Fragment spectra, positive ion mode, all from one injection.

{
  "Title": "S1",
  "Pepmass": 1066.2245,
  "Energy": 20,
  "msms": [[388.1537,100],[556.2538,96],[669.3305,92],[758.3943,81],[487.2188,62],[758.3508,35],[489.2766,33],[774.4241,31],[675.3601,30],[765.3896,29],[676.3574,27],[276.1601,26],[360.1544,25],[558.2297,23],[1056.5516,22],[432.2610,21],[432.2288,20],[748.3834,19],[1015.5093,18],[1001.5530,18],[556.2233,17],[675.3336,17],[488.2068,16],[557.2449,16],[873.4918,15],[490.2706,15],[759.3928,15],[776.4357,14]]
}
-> Likely multiply charged ion. Another ion of the same compound would help confirm this. (p = 0.90) The spectrum may be mixed. Retention 175 s.

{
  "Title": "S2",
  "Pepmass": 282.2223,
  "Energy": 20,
  "msms": [[134.0976,100,"C9H12N+ (C11H16 lost)"],[282.2228,50,"C20H28N+ (precursor)"],[135.1023,14],[210.1231,7],[106.0663,6,"C7H8N+ (C13H20 lost)"],[133.0930,5],[211.1338,5],[107.0711,3],[135.1100,3],[168.0745,3]]
}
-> C20H28N+; most likely C20H27N as [M+H]+. No structure assigned. This scan alone may not settle the call. (p = 0.92). Retention 158 s.
Structure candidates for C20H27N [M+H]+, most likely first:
- N-phenyl-4-(2,4,4-trimethylpentan-2-yl)aniline, CC(C)(C)CC(C)(C)c1ccc(Nc2ccccc2)cc1: 0.29
- DBDPA, CC(C)(C)c1ccc(Nc2ccc(C(C)(C)C)cc2)cc1: 0.03
- other: 0.68

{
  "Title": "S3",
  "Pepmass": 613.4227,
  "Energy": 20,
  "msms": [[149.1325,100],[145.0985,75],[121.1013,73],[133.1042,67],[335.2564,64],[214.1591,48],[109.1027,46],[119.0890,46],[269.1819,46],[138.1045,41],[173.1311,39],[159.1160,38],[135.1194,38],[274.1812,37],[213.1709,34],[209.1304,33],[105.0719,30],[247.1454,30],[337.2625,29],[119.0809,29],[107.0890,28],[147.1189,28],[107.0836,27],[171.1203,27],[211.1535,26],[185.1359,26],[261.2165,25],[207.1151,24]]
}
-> Tentative composition C41H57O4+. Much of the strong signal is not assigned to this ion. Retention 209 s.

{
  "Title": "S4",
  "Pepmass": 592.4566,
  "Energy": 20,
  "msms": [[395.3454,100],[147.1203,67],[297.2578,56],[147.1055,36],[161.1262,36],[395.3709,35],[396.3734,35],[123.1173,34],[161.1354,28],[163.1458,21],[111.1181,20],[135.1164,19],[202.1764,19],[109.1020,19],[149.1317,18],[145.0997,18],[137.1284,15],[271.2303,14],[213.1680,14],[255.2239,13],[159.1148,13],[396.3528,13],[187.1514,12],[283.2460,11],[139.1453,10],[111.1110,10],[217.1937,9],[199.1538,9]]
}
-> Tentative composition C35H62NO6+. Much of the strong signal is not assigned to this ion. Retention 189 s.

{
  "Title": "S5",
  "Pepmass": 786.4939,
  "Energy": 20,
  "msms": [[613.4428,100],[277.1789,83,"C17H25O3+"],[645.4661,81],[786.4842,32,"C41H73NO11P+ (precursor)"],[614.4415,28],[278.1813,24],[646.4678,20],[277.1623,18,"C13H25O6+"],[614.4642,15,"C34H64NO8+ (C7H9O3P lost)"],[754.4642,14,"C40H69NO10P+ (CH4O lost)"],[647.3061,14],[249.1849,12,"C16H25O2+"],[646.4960,10,"C39H69NO4P+ (C2H4O7 lost)"],[203.1732,9],[647.6256,9],[647.4608,8],[137.0609,7,"C8H9O2+"],[231.1638,7],[673.6428,7],[221.1947,6],[756.4853,6,"C40H71NO10P+ (CH2O lost)"],[771.7146,5],[163.1078,4],[165.1293,4],[255.0695,4],[755.4367,4],[231.1878,4],[615.4380,3]]
}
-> Tentative composition C41H73NO11P+. (p = 0.51). Retention 157 s.

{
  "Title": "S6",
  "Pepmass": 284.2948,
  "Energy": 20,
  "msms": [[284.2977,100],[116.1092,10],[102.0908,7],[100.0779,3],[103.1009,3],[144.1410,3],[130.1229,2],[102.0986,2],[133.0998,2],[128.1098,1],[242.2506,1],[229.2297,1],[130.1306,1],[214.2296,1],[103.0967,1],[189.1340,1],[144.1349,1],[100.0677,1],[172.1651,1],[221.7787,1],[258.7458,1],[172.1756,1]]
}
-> Tentative composition C18H38NO+. Retention 167 s.

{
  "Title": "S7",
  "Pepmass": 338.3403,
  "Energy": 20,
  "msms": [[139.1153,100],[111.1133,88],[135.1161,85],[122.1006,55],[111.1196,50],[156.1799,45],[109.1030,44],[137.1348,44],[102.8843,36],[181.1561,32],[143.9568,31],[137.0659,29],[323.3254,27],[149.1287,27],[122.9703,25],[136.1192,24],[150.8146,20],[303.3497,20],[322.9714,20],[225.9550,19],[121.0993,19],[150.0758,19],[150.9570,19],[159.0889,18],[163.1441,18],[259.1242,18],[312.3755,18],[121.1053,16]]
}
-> Composition C22H44NO+; not identified further. This scan alone may not settle the call. Much of the strong signal is not assigned to this ion. Retention 201 s.

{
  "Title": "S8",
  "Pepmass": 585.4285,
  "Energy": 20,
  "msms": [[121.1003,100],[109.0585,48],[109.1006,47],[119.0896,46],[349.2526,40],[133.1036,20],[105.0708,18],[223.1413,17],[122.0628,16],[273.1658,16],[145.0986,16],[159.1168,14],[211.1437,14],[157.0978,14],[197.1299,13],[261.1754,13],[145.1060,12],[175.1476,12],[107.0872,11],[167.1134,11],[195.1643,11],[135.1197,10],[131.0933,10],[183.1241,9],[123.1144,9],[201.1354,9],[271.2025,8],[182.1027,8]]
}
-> Tentative composition C40H57O3+. Another ion of the same compound would help confirm this. Much of the strong signal is not assigned to this ion. Retention 209 s.

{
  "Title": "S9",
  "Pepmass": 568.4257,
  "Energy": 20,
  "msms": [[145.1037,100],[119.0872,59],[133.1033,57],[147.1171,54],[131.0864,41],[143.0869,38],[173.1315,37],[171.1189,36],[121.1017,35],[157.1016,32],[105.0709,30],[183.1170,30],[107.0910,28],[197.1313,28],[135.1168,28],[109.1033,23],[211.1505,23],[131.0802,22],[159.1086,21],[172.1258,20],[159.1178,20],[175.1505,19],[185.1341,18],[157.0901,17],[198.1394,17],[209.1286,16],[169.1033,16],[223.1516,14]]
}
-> Tentative composition C40H55O2+. What was isolated is the M+1 isotope of that ion. Retention 207 s.

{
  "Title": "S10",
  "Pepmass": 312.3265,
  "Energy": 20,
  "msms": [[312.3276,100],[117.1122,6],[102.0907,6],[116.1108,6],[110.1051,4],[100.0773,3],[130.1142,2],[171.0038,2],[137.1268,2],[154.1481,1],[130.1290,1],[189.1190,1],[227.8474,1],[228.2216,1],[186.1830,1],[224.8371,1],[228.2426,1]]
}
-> Tentative composition C20H42NO+. This scan alone may not settle the call. Retention 196 s.

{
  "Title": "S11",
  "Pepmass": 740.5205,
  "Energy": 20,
  "msms": [[306.2773,100,"C20H36NO+"],[337.2730,47,"C21H37O3+"],[307.2778,14],[338.2625,5],[338.2809,4],[308.2885,4]]
}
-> Likely LNAPE 18:2/N-18:2, CCCCCC=CCC=CCCCCCCCC(=O)NCCOP(=O)(O)OCC(O)COC(=O)CCCCCCCC=CCC=CCCCCC or a close isomer (C41H74NO8P, [M+H]+). Likely class: Glycerophospholipids. (p = 0.73). Retention 208 s.
Structure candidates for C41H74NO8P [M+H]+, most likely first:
- LNAPE 18:2/N-18:2, CCCCCC=CCC=CCCCCCCCC(=O)NCCOP(=O)(O)OCC(O)COC(=O)CCCCCCCC=CCC=CCCCCC: 0.73
- other: 0.27

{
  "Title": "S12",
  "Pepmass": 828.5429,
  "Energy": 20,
  "msms": [[184.0734,100,"C5H15NO4P+"],[828.5494,33],[184.0468,5],[759.4672,3],[104.1117,3]]
}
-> C44H79NO11P+; most likely C44H78NO11P as [M+H]+. No structure assigned. (p = 0.74). Retention 156 s.
Structure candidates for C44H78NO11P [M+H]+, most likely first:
- CCCCCC=CCC1C(=CC2OC2CCCC(=O)OC(COC(=O)CCCCCCCCCCCCCCC)COP(=O)([O-])OCC[N+](C)(C)C)C(=O)CC1O: 0.41
- CCCCCCC=CCCCCCCCC(=O)OCC(COP(=O)([O-])OCC[N+](C)(C)C)OC(=O)CCCC=CCC1C(=O)CC(O)C1C=CC(O)CCCCC: 0.03
- other: 0.56

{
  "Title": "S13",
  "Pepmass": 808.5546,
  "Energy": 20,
  "msms": [[611.4752,100],[335.2531,92],[335.2697,64,"C18H40O3P+"],[259.2120,34],[612.4630,33],[351.2611,33],[165.1297,22],[306.2771,22,"C20H36NO+"],[135.1152,21],[277.2174,17,"C18H29O2+"],[336.2530,16,"C20H34NO3+"],[147.1263,15],[261.2249,15],[351.2425,14],[352.2510,14,"C20H34NO4+"],[105.0690,12,"C8H9+"],[333.2322,12],[613.4582,10],[149.1279,10],[232.1590,10],[109.1029,10],[133.1102,9],[629.4789,9],[107.0876,9],[123.1119,9],[241.2025,9],[773.4865,9],[336.2708,8]]
}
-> Tentative composition C45H79NO9P+. This scan alone may not settle the call. (p = 0.72). Retention 191 s.

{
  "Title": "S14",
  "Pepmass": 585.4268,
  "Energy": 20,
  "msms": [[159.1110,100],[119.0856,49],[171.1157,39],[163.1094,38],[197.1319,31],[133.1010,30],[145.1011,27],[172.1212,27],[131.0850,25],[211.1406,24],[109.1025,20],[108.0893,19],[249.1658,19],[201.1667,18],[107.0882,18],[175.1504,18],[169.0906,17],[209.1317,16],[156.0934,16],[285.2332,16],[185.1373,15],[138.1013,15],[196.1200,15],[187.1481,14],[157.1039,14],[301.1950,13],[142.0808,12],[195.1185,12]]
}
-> Tentative composition C40H57O3+. Much of the strong signal is not assigned to this ion. Retention 184 s.

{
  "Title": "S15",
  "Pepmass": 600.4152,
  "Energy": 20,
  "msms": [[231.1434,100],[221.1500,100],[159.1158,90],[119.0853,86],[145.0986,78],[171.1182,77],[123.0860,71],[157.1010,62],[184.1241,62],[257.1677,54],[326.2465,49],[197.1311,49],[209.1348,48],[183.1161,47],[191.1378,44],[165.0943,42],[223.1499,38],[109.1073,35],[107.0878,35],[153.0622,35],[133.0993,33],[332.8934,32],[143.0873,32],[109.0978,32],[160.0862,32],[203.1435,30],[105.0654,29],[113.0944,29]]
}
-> Fragments with one fitting formula: 157.1010 C12H13+, 119.0853 C9H11+, 105.0654 C3H9N2O2+. Formula: undetermined. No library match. Retention 179 s.

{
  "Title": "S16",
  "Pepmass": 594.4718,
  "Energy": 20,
  "msms": [[397.3810,100,"C29H49+ (C6H15NO6 lost)"],[398.3906,31],[243.2111,19,"C18H27+"],[161.1335,19,"C12H17+"],[109.1038,15],[147.1226,13],[135.1192,11],[133.0994,9],[175.1489,9,"C13H19+"],[257.2221,9],[149.1318,9,"C11H17+"],[397.4096,8],[261.2528,7],[151.1539,6],[147.1129,5],[272.2682,5],[121.0998,5,"C9H13+"],[163.1418,5],[203.1784,5,"C15H23+"],[145.0486,4,"C6H9O4+"],[229.1837,4],[175.1586,4],[119.0879,4],[107.0672,4],[159.1181,4],[215.1807,4],[315.3004,3],[275.2689,3]]
}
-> Tentatively Daucosterol, CCC(CCC(C)C1CCC2C3CC=C4CC(OC5OC(CO)C(O)C(O)C5O)CCC4(C)C3CCC12C)C(C)C or a related isomer (C35H60O6, [M+NH4]+). (p = 0.56). Retention 203 s.
Structure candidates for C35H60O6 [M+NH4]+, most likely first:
- Daucosterol, CCC(CCC(C)C1CCC2C3CC=C4CC(OC5OC(CO)C(O)C(O)C5O)CCC4(C)C3CCC12C)C(C)C: 0.35
- other: 0.65

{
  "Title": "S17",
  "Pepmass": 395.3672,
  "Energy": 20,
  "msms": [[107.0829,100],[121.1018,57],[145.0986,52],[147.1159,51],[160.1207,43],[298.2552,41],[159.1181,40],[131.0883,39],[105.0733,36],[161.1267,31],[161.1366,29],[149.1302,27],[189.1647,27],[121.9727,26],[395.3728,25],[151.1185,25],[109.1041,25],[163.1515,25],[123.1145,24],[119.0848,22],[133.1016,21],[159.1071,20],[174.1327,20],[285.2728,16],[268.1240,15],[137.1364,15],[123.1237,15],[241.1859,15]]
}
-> Tentative composition C29H47+. May be an in-source fragment. Much of the strong signal is not assigned to this ion. Retention 190 s.

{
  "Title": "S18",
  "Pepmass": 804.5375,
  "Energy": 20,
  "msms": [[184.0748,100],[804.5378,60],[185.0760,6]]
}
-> Tentative composition C42H79NO11P+. (p = 0.57). Retention 165 s.

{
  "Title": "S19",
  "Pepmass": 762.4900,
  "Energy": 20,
  "msms": [[277.1785,100,"C17H25O3+"],[589.4459,97,"C36H61O6+ (C3H12NO5P lost)"],[621.4698,91,"C37H65O7+ (C2H8NO4P lost)"],[622.4763,38,"C33H69NO7P+ (C6H4O4 lost)"],[590.4524,30,"C32H65NO6P+ (C7H8O5 lost)"],[762.4965,29,"C39H73NO11P+ (precursor)"],[278.1856,19,"C13H29NO3P+"],[730.4557,15],[590.4256,14],[137.0633,13],[137.0565,10],[591.4540,8],[249.1779,7],[731.4752,7],[730.4947,6],[623.4772,5],[231.1684,5],[249.1921,4],[320.2246,4,"C19H30NO3+"],[623.4498,4,"C36H63O8+ (C3H10NO3P lost)"],[231.1801,4],[123.1105,4],[203.1707,4],[313.2754,4],[203.1848,3],[351.2333,3],[732.4727,3],[277.1430,3]]
}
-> Tentative composition C39H73NO11P+. (p = 0.50). Retention 166 s.

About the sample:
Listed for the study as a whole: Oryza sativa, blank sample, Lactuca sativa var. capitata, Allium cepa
Mass spectrometer: Waters Xevo G2 Q-Tof
This injection: tissue: leaf, stem; organism: Allium cepa; cultivar: Aichiwase white; growth med: soil (promix and vermiculite)
Project: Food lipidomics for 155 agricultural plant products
